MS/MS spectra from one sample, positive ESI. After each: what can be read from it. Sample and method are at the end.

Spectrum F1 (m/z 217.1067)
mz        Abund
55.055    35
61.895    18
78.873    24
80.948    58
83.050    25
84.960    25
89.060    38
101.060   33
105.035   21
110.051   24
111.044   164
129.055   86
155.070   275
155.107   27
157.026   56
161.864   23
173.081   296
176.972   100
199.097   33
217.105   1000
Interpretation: Precursor loses H2O to 199.097, C6H10O5 to 55.055. Tentative formulas, best first: C10H17O5+, score 0.85. Top candidate: [M+H]+ of C10H16O5. Assuming C10H17O5+: peaks explained: 199.097 C10H15O4+, 173.081 C8H13O4+, 155.107 C9H15O2+, 155.070 C8H11O3+, 129.055 C6H9O3+, 111.044 C6H7O2+, 101.060 C5H9O2+, 89.060 C4H9O2+, 83.050 C5H7O+, 55.055 C4H7+. Observed at 2.8 min.

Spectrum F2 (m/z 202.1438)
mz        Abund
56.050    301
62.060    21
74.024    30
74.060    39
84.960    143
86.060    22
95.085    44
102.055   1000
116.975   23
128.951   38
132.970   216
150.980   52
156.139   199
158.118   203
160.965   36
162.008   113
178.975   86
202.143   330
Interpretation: C10H20NO3+; most likely C10H19NO3 as [M+H]+. No structure assigned. Estimated probability 0.86. Observed at 2.8 min.
Peak formulas, by exact mass: 202.143 C10H20NO3+ (precursor); 158.118 C8H16NO2+ loss of C2H4O; 156.139 C9H18NO+ loss of CH2O2; 102.055 C4H8NO2+; 95.085 C7H11+; 56.050 C3H6N+
Ranked candidates for C10H19NO3 [M+H]+: N-(5-Methyl-3-oxohexyl)alanine, CC(C)CC(=O)CCNC(C)C(=O)O: 0.38; 2-(cyclohexylamino)-3-hydroxybutanoic acid, CC(O)C(NC1CCCCC1)C(=O)O: 0.20; none of these: 0.42

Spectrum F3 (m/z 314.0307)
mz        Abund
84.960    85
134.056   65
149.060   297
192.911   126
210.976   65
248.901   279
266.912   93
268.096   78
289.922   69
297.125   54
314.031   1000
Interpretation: Reads as inorganic or metal-containing ion. Estimated probability 0.80. Observed at 2.7 min.

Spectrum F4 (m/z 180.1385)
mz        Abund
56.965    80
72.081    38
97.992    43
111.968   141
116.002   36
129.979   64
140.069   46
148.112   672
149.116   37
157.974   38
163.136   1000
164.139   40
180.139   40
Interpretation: Tentative composition C11H18NO+. Estimated probability 0.88. Observed at 2.8 min.
Peak formulas, by exact mass: 180.139 C11H18NO+ (precursor); 163.136 C11H17N+•; 148.112 C10H14N+ loss of CH4O

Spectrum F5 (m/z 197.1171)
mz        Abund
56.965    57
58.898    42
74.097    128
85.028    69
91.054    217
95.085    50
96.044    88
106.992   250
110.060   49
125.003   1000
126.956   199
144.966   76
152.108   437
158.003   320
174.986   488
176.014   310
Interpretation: Composition C11H17O3+; not identified further. A better scan would help confirm this. Some main peaks are unassigned, so the spectrum may be mixed. Observed at 2.8 min.

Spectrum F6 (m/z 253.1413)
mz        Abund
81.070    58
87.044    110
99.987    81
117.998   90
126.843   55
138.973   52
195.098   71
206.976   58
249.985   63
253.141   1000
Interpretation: Composition C12H22NaO4+; not identified further. This ion alone may not settle the call. Observed at 2.7 min.

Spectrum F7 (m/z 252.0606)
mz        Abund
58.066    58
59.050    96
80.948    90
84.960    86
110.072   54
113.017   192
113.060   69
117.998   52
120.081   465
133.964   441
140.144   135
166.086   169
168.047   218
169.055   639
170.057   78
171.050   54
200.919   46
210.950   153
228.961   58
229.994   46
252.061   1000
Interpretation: By mass alone: 113.060 C6H9O2+, 110.072 C5H8N3+, 59.050 C3H7O+, 58.066 C3H8N+. Observed at 2.7 min.

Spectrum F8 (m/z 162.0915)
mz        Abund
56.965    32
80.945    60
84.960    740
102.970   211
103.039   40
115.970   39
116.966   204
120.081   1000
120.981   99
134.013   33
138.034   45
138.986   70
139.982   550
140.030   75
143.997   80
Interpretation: Tentative composition C10H12NO+. May be an in-source fragment. Some main peaks are unassigned, so the spectrum may be mixed. Observed at 2.7 min.
